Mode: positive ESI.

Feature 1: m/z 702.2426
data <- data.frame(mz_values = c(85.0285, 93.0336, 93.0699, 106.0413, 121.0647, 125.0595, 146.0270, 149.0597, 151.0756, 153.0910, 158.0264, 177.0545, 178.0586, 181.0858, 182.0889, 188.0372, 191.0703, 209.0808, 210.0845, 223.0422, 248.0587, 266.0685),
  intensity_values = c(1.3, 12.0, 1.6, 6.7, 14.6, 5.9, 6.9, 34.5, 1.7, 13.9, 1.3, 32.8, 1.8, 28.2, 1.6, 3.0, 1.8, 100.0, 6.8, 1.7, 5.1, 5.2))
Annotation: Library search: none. Formula: undetermined. Fragments with one fitting formula: 153.0910 C9H13O2+, 125.0595 C7H9O2+, 121.0647 C8H9O+, 93.0336 C6H5O+. Eluted at 2.8 min.

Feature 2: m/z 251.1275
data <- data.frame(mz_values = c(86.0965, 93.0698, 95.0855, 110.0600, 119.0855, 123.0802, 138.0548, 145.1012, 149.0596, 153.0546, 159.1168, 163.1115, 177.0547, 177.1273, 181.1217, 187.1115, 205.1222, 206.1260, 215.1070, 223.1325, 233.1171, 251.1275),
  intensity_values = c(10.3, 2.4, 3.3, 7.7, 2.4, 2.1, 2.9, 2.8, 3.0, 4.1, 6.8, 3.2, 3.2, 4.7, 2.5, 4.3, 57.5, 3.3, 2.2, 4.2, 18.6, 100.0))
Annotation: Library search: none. Formula: undetermined. Precursor loses H2O to 233.1171, CH2O2 to 205.1222. Fragments with one fitting formula: 163.1115 C11H15O+, 159.1168 C12H15+, 153.0546 C8H9O3+, 95.0855 C7H11+, 86.0965 C5H12N+. Eluted at 3.2 min.

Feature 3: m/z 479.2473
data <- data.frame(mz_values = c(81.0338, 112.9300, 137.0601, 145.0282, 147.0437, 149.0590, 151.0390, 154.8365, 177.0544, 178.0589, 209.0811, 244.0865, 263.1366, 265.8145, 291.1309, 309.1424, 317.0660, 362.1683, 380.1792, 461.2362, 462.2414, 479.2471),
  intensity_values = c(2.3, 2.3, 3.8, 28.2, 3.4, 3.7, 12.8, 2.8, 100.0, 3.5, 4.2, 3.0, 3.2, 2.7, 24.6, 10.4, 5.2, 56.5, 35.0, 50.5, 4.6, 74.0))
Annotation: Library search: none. Ranked ion formulas (unconfirmed): C21H36N4NaO7+ (score 0.55, explains 84%). The first would be C21H36N4O7 as [M+Na]+. If C21H36N4NaO7+: main product ions: 461.2362 C21H34N4NaO6+, 380.1792 C16H27N3NaO6+, 362.1683 C16H25N3NaO5+, 309.1424 C13H22N2NaO5+, 291.1309 C13H20N2NaO4+, 177.0544 C10H9O3+, 151.0390 C8H7O3+, 145.0282 C9H5O2+. Precursor loses H2O to 461.2362. Eluted at 3.3 min.

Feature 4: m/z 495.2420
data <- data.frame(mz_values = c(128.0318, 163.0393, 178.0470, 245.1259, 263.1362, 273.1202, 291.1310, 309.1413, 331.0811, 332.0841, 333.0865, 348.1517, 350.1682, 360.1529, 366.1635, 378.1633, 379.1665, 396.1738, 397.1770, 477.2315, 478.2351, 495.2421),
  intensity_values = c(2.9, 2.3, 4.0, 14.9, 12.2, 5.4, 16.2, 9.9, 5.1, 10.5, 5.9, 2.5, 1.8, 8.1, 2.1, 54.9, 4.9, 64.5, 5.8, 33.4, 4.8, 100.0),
  annotation = c("C3H7NNaO3+", NA, "C7H9NNaO3+", "C12H18N2NaO2+", "C12H20N2NaO3+", "C13H18N2NaO3+", "C13H20N2NaO4+", NA, NA, NA, NA, NA, NA, "C16H23N3NaO5+", NA, "C16H25N3NaO6+", NA, "C16H27N3NaO7+ (C5H9NO lost)", NA, "C21H34N4NaO7+ (H2O lost)", NA, "C21H36N4NaO8+ (precursor)"))
Annotation: Best ion formula, uncertain: C21H36N4NaO8+. Eluted at 3.2 min.

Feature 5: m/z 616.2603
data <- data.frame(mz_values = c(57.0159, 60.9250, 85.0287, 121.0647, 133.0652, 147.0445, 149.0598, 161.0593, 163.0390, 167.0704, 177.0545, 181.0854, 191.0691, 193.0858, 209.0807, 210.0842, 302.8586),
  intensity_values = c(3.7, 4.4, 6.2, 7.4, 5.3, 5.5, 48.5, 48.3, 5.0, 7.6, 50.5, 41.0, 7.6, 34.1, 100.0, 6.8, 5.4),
  annotation = c(NA, NA, "C4H5O2+", "C8H9O+", "C9H9O+", "C9H7O2+", "C9H9O2+", "C10H9O2+", "C9H7O3+", "C9H11O3+", "C10H9O3+", "C10H13O3+", NA, "C11H13O3+", "C11H13O4+", NA, NA))
Annotation: [M+NH4]+ of C28H38O14; a weak lead is COc1cc(C=CCO)cc(OC)c1OC(CO)C(O)c1cc(OC)c(OC2OC(CO)C(O)C(O)C2O)c(OC)c1 or something close to it. Class: Lignan glycosides. Eluted at 2.9 min.
Chance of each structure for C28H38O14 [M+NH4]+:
- COc1cc(C=CCO)cc(OC)c1OC(CO)C(O)c1cc(OC)c(OC2OC(CO)C(O)C(O)C2O)c(OC)c1: 0.11
- COc1cc(C(O)C(COC2OC(CO)C(O)C(O)C2O)Oc2c(OC)cc(C=CCO)cc2OC)cc(OC)c1O: 0.09
- COc1cc(C(O)C(CO)Oc2c(OC)cc(C=CCOC3OC(CO)C(O)C(O)C3O)cc2OC)cc(OC)c1O: 0.04
- COc1cc(C(O)C(COC2C(O)OC(CO)C(O)C2O)Oc2c(OC)cc(C=CCO)cc2OC)cc(OC)c1O: 0.03
- something else: 0.73

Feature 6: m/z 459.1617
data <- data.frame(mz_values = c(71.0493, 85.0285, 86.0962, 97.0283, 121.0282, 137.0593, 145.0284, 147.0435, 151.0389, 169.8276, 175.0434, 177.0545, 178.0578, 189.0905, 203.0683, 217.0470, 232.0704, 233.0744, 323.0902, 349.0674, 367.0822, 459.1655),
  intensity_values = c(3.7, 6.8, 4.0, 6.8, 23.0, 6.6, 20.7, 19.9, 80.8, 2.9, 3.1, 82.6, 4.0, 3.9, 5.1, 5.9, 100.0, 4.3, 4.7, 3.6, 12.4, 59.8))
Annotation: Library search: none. Formula: undetermined. Fragments with one fitting formula: 97.0283 C5H5O2+, 85.0285 C4H5O2+. Eluted at 3.3 min.

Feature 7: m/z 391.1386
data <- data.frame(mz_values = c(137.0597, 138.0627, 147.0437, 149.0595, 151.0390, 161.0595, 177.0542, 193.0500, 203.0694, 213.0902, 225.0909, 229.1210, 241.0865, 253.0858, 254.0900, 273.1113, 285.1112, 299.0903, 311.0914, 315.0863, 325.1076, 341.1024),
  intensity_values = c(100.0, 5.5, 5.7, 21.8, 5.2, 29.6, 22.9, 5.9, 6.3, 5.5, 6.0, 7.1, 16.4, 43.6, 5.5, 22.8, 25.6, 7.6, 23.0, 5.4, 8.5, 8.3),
  annotation = c("C8H9O2+", NA, "C9H7O2+", "C9H9O2+", "C8H7O3+", "C10H9O2+", "C10H9O3+", "C10H9O4+", "C12H11O3+", "C14H13O2+", "C15H13O2+", NA, "C15H13O3+", "C16H13O3+", NA, "C16H17O4+", "C17H17O4+", "C17H15O5+ (C3H8O3 lost)", "C18H15O5+ (C2H8O3 lost)", "C17H15O6+ (C3H8O2 lost)", "C19H17O5+ (CH6O3 lost)", "C19H17O6+ (CH6O2 lost)"))
Annotation: Ion C20H23O8+, likely [M+H]+ of C20H22O8; structure open. Eluted at 3.1 min.
Chance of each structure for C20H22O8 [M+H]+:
- COc1cc(C2Oc3c(OC)cc(C(=O)C(O)CO)cc3C2CO)ccc1O: 0.14
- something else: 0.86

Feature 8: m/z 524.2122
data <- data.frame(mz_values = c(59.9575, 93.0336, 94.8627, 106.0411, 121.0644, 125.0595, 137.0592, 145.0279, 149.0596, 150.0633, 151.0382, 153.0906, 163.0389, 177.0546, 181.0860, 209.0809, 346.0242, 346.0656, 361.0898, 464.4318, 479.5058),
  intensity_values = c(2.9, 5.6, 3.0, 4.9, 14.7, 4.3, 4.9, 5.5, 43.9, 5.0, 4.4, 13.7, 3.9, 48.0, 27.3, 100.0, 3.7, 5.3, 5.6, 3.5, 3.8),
  annotation = c(NA, "C6H5O+", NA, NA, "C8H9O+", "C7H9O2+", "C8H9O2+", "C9H5O2+", "C9H9O2+", NA, "C8H7O3+", "C9H13O2+", NA, "C10H9O3+", "C10H13O3+", "C11H13O4+", NA, NA, NA, NA, NA))
Annotation: Ion C25H34NO11+, likely [M+NH4]+ of C25H30O11; structure open. Eluted at 2.9 min.

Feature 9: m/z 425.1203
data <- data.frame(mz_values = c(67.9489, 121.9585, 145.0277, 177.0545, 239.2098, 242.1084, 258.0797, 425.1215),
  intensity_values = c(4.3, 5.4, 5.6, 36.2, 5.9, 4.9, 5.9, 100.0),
  annotation = c(NA, NA, "C9H5O2+", "C10H9O3+", NA, "C19H14+•", NA, "C21H22NaO8+ (precursor)"))
Annotation: Best ion formula, uncertain: C21H22NaO8+. Eluted at 3.2 min.

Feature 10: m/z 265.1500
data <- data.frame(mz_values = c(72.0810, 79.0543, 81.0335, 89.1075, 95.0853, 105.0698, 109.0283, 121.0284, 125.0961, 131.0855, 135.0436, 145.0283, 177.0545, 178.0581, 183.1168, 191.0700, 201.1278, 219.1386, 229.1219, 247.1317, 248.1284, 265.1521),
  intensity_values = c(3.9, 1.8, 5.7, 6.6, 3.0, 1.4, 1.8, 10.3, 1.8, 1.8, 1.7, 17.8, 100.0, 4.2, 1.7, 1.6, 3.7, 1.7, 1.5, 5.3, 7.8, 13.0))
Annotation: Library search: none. Formula: undetermined. Fragments with one fitting formula: 89.1075 C4H13N2+. Eluted at 3.0 min.

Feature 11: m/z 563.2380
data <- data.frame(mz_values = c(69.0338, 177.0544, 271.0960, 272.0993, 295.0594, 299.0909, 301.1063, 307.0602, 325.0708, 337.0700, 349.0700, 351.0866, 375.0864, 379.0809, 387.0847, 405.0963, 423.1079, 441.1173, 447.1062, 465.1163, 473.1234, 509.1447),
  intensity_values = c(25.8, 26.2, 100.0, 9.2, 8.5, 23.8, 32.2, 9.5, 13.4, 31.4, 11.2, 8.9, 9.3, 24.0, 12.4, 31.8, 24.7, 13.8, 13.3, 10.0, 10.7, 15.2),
  annotation = c("C4H5O+", "C10H9O3+", "C16H15O4+", NA, "C17H11O5+", "C17H15O5+", "C17H17O5+", "C18H11O5+", "C18H13O6+", "C19H13O6+", "C20H13O6+", "C20H15O6+", "C22H15O6+", "C21H15O7+", "C23H15O6+", "C23H17O7+", "C23H19O8+", NA, "C25H19O8+", NA, NA, NA))
Annotation: Ion C31H35N2O8+, likely [M+H]+ of C31H34N2O8; structure open. Class: Stilbenes. This scan alone may not settle the call. Eluted at 3.4 min.

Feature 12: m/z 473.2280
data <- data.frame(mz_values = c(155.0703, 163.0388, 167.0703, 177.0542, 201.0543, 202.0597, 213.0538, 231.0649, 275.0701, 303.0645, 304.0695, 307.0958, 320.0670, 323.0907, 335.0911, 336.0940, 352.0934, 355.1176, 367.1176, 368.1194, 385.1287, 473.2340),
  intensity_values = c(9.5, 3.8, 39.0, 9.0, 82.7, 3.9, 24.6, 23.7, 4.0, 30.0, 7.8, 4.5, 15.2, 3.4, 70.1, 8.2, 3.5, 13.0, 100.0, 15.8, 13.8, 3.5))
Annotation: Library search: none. Formula: undetermined. Fragments with one fitting formula: 167.0703 C9H11O3+, 155.0703 C8H11O3+. Eluted at 3.0 min.

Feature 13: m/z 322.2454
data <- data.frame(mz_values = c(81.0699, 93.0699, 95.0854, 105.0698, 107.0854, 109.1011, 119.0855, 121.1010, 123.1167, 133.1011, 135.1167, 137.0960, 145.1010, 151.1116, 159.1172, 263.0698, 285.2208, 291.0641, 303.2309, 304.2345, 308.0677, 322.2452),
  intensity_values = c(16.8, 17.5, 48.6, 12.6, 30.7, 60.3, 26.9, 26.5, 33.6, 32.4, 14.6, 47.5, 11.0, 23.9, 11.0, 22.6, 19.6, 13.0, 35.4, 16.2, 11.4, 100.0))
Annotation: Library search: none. Formula: undetermined. Fragments with one fitting formula: 123.1167 C9H15+, 121.1010 C9H13+, 119.0855 C9H11+, 109.1011 C8H13+, 107.0854 C8H11+, 105.0698 C8H9+, 95.0854 C7H11+, 93.0699 C7H9+, 81.0699 C6H9+. Eluted at 3.1 min.

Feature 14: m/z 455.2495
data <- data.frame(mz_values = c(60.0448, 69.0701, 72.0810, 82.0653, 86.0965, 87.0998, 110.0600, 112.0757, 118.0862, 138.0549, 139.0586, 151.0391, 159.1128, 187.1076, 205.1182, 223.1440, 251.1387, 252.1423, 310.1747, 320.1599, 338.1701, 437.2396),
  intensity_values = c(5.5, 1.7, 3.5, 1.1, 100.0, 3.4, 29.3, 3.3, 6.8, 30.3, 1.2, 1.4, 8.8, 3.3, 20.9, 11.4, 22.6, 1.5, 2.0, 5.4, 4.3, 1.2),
  annotation = c("C2H6NO+", NA, NA, NA, "C5H12N+", NA, "C6H8NO+", NA, "C5H12NO2+", "C7H8NO2+", NA, NA, "C7H15N2O2+", NA, "C8H17N2O4+", "C12H19N2O2+", "C13H19N2O3+", NA, NA, "C16H22N3O4+", "C16H24N3O5+", NA))
Annotation: Ion C21H35N4O7+, likely [M+H]+ of C21H34N4O7; structure open. Class: Carboxylic acids and derivatives. Eluted at 3.2 min.

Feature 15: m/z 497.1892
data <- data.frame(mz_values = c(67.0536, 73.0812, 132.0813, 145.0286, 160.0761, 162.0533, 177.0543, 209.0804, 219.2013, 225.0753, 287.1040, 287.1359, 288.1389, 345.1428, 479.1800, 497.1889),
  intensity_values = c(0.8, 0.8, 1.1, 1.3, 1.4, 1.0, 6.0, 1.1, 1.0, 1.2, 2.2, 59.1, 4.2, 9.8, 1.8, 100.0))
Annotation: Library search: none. Ranked ion formulas (unconfirmed): C24H30N2NaO8+ (score 0.54, explains 82%); C24H28F3N2O6+ (score 0.19, explains 86%). The first would be C24H30N2O8 as [M+Na]+. If C24H30N2NaO8+: fragments: 345.1428 C16H22N2NaO5+, 287.1359 C14H20N2NaO3+, 177.0543 C10H9O3+. Eluted at 3.0 min.

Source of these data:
Source given for the study: C57BL/6N
Mass spectrometer: Q Exactive
Method: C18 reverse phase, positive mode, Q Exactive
Material: rodent bedding
Latitude and longitude as deposited: 42.06 N, 87.67 W
Time: post stress
Extract: methanol-water (1:1)
Title: ONR Primary - Stool
Tags: sleep, GNPS, ONR, Stool, Metabolomics
